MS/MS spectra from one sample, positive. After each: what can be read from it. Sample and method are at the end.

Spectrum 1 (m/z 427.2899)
strong (>30%): 155.1164 [C8H15N2O+] 183.1121 [C9H15N2O2+]
medium (5-30%): 98.0962 [C6H12N+] 127.1212 [C7H15N2+] 156.1228 245.1835 [C12H25N2O3+]
weak (<5%): 99.0544 [C4H7N2O+] 99.1037 268.2014 [C14H26N3O2+] 296.1954 [C15H26N3O3+]
What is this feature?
Tentative composition C21H39N4O5+. It comes off at 3.5 min.

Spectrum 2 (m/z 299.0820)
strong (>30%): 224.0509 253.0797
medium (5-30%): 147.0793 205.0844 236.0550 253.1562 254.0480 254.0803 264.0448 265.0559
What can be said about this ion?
Neutral losses: H2O + NH3 to 264.0448, C2H5NO2 to 224.0509. It comes off at 4.5 min.

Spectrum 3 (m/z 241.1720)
strong (>30%): 159.0953 [C7H15N2S+ from *NC(=S)NC1CCCCC1] 241.1728 [C13H25N2S+ precursor]
medium (5-30%): 100.1116 [C6H14N+ from *NC1CCCCC1] 119.0885 [C6H15S+] 142.0625 160.0936
weak (<5%): 143.0717 162.1241 181.9773 185.1031
Identity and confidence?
Likely N,N'-Dicyclohexylthiourea, S=C(NC1CCCCC1)NC1CCCCC1 (C13H24N2S, [M+H]+). It comes off at 5.4 min.
Structure candidates for C13H24N2S [M+H]+, most likely first: 0.82 N,N'-Dicyclohexylthiourea, S=C(NC1CCCCC1)NC1CCCCC1; 0.18 none of these

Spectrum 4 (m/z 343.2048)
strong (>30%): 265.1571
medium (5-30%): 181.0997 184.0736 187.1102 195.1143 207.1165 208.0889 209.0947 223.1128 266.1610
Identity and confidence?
Neutral losses: C6H6 to 265.1571. Tentative formulas, best first: C17H31N2O3S+ 0.30. It comes off at 5.7 min.

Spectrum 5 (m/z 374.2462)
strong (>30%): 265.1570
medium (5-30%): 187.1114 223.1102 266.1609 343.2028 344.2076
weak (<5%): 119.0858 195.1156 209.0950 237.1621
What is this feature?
Neutral losses: CH5N to 343.2028. Tentative formulas, best first: C18H36N3O3S+ 0.16. It comes off at 5.1 min.

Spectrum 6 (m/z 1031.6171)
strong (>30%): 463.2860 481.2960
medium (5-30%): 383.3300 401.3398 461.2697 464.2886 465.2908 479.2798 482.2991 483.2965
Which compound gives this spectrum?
A weak lead: LPC 18:4, C26H46NO7P, [2M+H]+. This ion alone may not settle the call. It comes off at 5.3 min.

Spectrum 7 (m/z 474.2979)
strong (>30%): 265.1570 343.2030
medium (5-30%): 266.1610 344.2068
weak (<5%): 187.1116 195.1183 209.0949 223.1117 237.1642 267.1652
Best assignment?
Tentative formulas, best first: C24H45NO6P+ 0.36. It comes off at 5.7 min.

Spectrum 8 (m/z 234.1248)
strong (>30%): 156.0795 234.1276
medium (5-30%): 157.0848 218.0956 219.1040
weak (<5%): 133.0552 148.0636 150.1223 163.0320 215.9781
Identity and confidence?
Neutral losses: C6H6 to 156.0795. Tentative formulas, best first: C17H16N+ 0.35; C10H21NO3P+ 0.10. It comes off at 4.0 min.

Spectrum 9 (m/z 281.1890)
strong (>30%): 119.0854 [C9H11+] 281.1881 [C20H25O+ precursor]
medium (5-30%): 143.0863 [C11H11+] 181.1028 183.1142 187.1155 197.1283 203.1543 251.1449 [C18H19O+ loss of C2H6] 265.1561 [C19H21O+ loss of CH4]
Annotation?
Tentative composition C20H25O+. It comes off at 4.7 min.

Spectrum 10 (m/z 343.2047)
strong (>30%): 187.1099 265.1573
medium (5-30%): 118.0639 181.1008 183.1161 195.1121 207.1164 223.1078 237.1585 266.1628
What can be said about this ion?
Neutral losses: C6H6 to 265.1573. Tentative formulas, best first: C17H31N2O3S+ 0.32. It comes off at 5.1 min.

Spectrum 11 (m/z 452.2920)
strong (>30%): 117.0689 [C9H9+] 231.1168 [C18H15+] 237.1260 [C17H17O+] 353.1866 [C26H25O+ loss of C6H13N]
medium (5-30%): 100.1089 223.1110 [C16H15O+] 232.1187 238.1296 249.1258 [C18H17O+] 354.1891
What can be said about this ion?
Tentative composition C32H38NO+. It comes off at 5.6 min.

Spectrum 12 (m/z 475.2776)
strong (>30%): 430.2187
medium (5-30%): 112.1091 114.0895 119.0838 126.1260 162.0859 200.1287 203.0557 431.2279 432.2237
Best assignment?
Neutral losses: C2H7N to 430.2187. By mass alone: 126.1260 C8H16N+. It comes off at 5.5 min.

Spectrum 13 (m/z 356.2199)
strong (>30%): 225.1262 [C16H17O+]
medium (5-30%): 105.0634 132.0329 132.1008 [C6H14NO2+] 147.0849 167.9962 226.1114 226.1352 237.1237 312.1568 [C19H22NO3+ loss of C3H8]
What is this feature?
Tentative composition C22H30NO3+. It comes off at 4.4 min.

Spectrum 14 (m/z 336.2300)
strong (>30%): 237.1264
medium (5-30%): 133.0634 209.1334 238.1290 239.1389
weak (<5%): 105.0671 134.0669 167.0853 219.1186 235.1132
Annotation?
Tentative formulas, best first: C23H30NO+ 0.62. If right, neutral C23H29NO, [M+H]+. Under C23H30NO+: peaks explained: 237.1264 C17H17O+, 209.1334 C16H17+, 133.0634 C9H9O+. It comes off at 4.8 min.

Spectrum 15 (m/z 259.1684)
strong (>30%): 117.0689 [C9H9+] 131.0844 [C10H11+] 143.0828
medium (5-30%): 128.0571 129.0662 144.0873 145.1035 155.0865 [C12H11+] 157.1031 213.1678
Identity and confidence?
Tentative composition C17H23O2+. It comes off at 5.7 min.

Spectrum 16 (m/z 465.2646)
strong (>30%): 95.0847 [C7H11+] 147.1145 239.1790 [C18H23+] 253.1924 [C19H25+] 254.2020 255.2130 [C16H31S+] 349.2874
medium (5-30%): 201.1628 [C15H21+] 227.1762 350.2871
Identity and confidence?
Tentative composition C26H41O5S+. It comes off at 4.9 min.

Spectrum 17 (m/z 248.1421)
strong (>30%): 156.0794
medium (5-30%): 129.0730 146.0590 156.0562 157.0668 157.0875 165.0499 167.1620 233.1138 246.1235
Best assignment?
Tentative formulas, best first: C18H18N+ 0.19. It comes off at 4.4 min.

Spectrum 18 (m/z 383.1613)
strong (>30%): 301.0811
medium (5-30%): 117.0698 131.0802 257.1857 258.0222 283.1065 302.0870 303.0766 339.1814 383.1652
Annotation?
By mass alone: 131.0802 C5H11N2O2+, 117.0698 C9H9+. It comes off at 5.0 min.

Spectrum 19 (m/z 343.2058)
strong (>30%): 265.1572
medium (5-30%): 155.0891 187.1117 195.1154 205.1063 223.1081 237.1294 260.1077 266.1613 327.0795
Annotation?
Neutral losses: C6H6 to 265.1572. Tentative formulas, best first: C17H31N2O3S+ 0.09. It comes off at 4.6 min.

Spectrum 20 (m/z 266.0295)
strong (>30%): 166.9840 167.9944 [C7H6NS2+ from *Sc1nc2ccccc2s1] 224.0216 [C10H10NOS2+ loss of C2H2O] 225.0197
medium (5-30%): 122.0564 148.0244 162.0350 179.9926 [C8H6NS2+ loss of C4H6O2] 181.0034 182.0113
Annotation?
Likely 3-(1,3-Benzothiazol-2-ylthio)pentane-2,4-dione, CC(=O)C(Sc1nc2ccccc2s1)C(C)=O (C12H11NO2S2, [M+H]+). It comes off at 5.6 min.
Structure candidates for C12H11NO2S2 [M+H]+, most likely first: 0.72 3-(1,3-Benzothiazol-2-ylthio)pentane-2,4-dione, CC(=O)C(Sc1nc2ccccc2s1)C(C)=O; 0.28 none of these

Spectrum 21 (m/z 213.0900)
strong (>30%): 142.0752 152.0618 157.0629 165.0685 [C13H9+ loss of CH4O2] 166.0759 167.0839 [C13H11+ loss of CH2O2] 169.0640 [C12H9O+ loss of C2H4O] 170.0694 195.0791 [C14H11O+ loss of H2O]
medium (5-30%): 144.0556
Best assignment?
Tentative composition C14H13O2+. It comes off at 3.6 min.

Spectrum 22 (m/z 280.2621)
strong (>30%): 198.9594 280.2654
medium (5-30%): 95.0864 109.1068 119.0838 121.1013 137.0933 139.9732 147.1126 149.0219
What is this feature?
By mass alone: 121.1013 C9H13+, 95.0864 C7H11+. It comes off at 4.0 min.

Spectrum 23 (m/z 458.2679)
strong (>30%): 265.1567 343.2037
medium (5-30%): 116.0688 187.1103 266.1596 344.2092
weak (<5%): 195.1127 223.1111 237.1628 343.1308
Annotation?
Tentative formulas, best first: C22H40N3O5S+ 0.09. It comes off at 5.4 min.

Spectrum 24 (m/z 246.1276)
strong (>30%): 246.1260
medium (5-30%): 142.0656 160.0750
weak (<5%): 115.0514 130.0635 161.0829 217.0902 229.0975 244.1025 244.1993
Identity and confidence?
By mass alone: 142.0656 C10H8N+. It comes off at 4.2 min.

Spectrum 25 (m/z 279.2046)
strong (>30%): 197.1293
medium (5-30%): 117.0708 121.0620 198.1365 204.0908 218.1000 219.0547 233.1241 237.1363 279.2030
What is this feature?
Tentative formulas, best first: C16H27N2O2+ 0.20. It comes off at 3.7 min.

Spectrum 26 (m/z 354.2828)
strong (>30%): 103.0740 [C5H11O2+]
medium (5-30%): 104.0798 119.0696 [C5H11O3+] 163.1301 184.0739 264.2685
weak (<5%): 101.0944 [C6H13O+] 103.0384 145.1223 352.2968
Identity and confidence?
Tentative composition C17H40NO6+. Likely class: Organooxygen compounds. It comes off at 5.5 min.
Structure candidates for C17H36O6 [M+NH4]+, most likely first: 0.45 CCCCOCCOCCOCOCCOCCOCCCC; 0.03 CC(C)COCCOCCOCOCCOCCOCC(C)C; 0.52 none of these

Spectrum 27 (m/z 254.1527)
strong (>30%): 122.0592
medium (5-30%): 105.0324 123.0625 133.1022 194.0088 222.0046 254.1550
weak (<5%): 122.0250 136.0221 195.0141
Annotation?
Tentative formulas, best first: C17H20NO+ 0.74. If right, neutral C17H19NO, [M+H]+. Under C17H20NO+: main product ions: 133.1022 C10H13+, 122.0592 C7H8NO+, 105.0324 C7H5O+. It comes off at 5.4 min.

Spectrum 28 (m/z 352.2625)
strong (>30%): 119.0878 147.0803 [C10H11O+] 253.1598 [C18H21O+ loss of C6H13N] 281.1876 [C20H25O+ loss of C4H9N]
medium (5-30%): 105.0719 148.0843 167.9895 184.0700 282.1912 307.2052 [C22H27O+ loss of C2H7N]
What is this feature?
Tentative composition C24H34NO+. It comes off at 5.0 min.

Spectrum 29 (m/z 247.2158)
strong (>30%): 165.1380 [C10H17N2+ loss of C6H10] 247.2155 [C16H27N2+ precursor]
medium (5-30%): 143.0724 166.1409
weak (<5%): 105.0635 107.0514 119.0507 144.0783 156.0783 167.1503
Which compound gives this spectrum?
Tentative composition C16H27N2+. It comes off at 3.9 min.

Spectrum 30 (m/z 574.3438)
strong (>30%): 126.0205 [C2H8NO3S+] 248.0954 [C10H18NO4S+] 253.1937 [C19H25+] 255.2092 [C19H27+] 271.2006 377.2806 [C27H37O+] 395.2977 502.2963 [C29H44NO4S+ loss of H8O4] 503.3027 [C26H47O7S+ loss of C3H5NO] 520.3073 [C29H46NO5S+ loss of 3 H2O]
Best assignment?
Likely CC(CCC(O)C(C)C(=O)NCCS(=O)(=O)O)C1CCC2C3C(O)CC4CC(O)CCC4(C)C3CC(O)C12C or a close isomer (C29H51NO8S, [M+H]+). It comes off at 4.4 min.

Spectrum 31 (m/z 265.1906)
strong (>30%): 183.1115 [C9H15N2O2+ loss of C6H10]
medium (5-30%): 166.1227 [C10H16NO+ loss of C5H9NO] 184.1157 245.0733 265.1907 [C15H25N2O2+ precursor]
weak (<5%): 95.0529 137.1085 [C8H13N2+] 183.0662 221.0181 229.0390
Best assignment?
Tentative composition C15H25N2O2+. It comes off at 3.5 min.

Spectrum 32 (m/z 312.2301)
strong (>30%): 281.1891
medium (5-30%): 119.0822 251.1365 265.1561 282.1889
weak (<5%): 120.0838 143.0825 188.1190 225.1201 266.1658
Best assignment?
Neutral losses: CH5N to 281.1891. Tentative formulas, best first: C21H30NO+ 0.12. It comes off at 4.8 min.

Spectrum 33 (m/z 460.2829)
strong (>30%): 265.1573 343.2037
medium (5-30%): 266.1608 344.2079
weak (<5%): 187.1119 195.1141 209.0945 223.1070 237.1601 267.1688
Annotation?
Tentative formulas, best first: C23H43NO6P+ 0.19. It comes off at 5.5 min.

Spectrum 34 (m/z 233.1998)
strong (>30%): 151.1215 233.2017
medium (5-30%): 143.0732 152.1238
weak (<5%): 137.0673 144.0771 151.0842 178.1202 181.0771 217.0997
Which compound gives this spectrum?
Tentative formulas, best first: C15H25N2+ 0.20. It comes off at 3.6 min.

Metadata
Source given for the study: animalia
Mass spectrometer: maXis
Preparation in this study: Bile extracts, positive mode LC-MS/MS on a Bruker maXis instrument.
Material: bile
Method: positive mode LC-MS/MS, maXis
Study: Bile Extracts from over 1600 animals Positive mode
Keywords: Bile Acids, Animals, Bile Salts
